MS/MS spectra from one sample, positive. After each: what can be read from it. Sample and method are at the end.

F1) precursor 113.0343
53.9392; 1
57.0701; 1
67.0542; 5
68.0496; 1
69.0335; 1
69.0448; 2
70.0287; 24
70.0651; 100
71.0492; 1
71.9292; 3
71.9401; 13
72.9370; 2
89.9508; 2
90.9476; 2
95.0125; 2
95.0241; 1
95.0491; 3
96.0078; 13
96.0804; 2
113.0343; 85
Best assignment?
Likely formula C4H4N2O2 ([M+H]+, ion C4H5N2O2+). RT = 6.8 min

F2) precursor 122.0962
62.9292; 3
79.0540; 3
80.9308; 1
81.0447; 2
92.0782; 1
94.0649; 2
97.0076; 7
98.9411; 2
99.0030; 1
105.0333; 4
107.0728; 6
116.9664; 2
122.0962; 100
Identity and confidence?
Likely formula C8H11N ([M+H]+, ion C8H12N+). RT = 6.8 min

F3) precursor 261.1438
65.0201; 1
86.0963; 100 <C5H12N+>
88.9332; 1
102.0548; 1
130.0495; 2
144.1016; 1
148.0224; 1
148.0602; 26 <C5H10NO4+>
162.1310; 2
214.0803; 1
261.1439; 18 <C11H21N2O5+ (precursor)>
Best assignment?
[M+H]+ of C11H20N2O5; probably Leu-Glu, CC(C)CC(N)C(=O)NC(CCC(=O)O)C(=O)O or a near isomer. (p = 0.88). RT = 6.8 min.
Possible structures for C11H20N2O5 [M+H]+ (probability): Leu-Glu, CC(C)CC(N)C(=O)NC(CCC(=O)O)C(=O)O: 0.88 | other: 0.12

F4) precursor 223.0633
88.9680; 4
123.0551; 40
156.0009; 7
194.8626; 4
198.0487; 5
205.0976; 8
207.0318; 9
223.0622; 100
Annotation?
Likely siloxane background ion. A better scan would help confirm this. (p = 0.93). RT = 6.8 min

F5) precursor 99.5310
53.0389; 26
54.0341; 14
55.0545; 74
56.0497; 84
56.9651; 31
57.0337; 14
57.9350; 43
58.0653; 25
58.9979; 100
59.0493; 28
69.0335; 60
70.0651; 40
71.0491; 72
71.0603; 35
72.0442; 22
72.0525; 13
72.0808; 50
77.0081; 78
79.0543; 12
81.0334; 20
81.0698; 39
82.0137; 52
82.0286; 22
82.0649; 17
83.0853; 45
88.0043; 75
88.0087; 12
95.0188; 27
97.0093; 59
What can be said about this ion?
Not annotated. RT = 6.9 min

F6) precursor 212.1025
55.0545; 2 <C4H7+>
56.0579; 2
83.0491; 2 <C5H7O+>
92.0807; 3
93.0872; 2
101.0596; 8 <C5H9O2+>
102.0630; 6
111.0551; 5 <C5H7N2O+>
112.0585; 4
122.0596; 2 <C7H8NO+>
152.0701; 2 <C8H10NO2+>
166.0976; 25 <C8H12N3O+>
184.1090; 2
194.0446; 4
194.0814; 10
194.0985; 4
194.1165; 4
212.1034; 100 <C9H14N3O3+ (precursor)>
Annotation?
Likely formula C9H13N3O3 ([M+H]+, ion C9H14N3O3+). (p = 0.87). RT = 6.8 min

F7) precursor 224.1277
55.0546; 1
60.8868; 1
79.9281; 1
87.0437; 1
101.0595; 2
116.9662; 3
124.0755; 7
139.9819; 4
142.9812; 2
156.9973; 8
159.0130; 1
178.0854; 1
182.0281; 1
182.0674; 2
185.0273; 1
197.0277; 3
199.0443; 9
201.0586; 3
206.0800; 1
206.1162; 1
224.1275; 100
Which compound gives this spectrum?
Ion formula C12H18NO3+; adduct and structure open. A better scan would help confirm this. RT = 6.8 min

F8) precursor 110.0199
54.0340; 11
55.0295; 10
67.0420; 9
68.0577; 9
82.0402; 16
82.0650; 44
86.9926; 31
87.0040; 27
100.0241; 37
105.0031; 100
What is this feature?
Fragments with one fitting formula: 54.0340 C3H4N+. RT = 6.8 min

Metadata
Organism or sample type: Homo sapiens
Preparation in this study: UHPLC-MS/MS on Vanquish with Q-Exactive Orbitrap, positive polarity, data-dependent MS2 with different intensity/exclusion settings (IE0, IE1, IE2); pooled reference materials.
Treatment: omnivore diet
Extract: lyophilized
Material: stool
Method: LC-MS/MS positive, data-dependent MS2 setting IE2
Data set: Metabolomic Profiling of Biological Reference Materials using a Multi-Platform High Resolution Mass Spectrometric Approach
Tags: Metabolomics, Biofluid
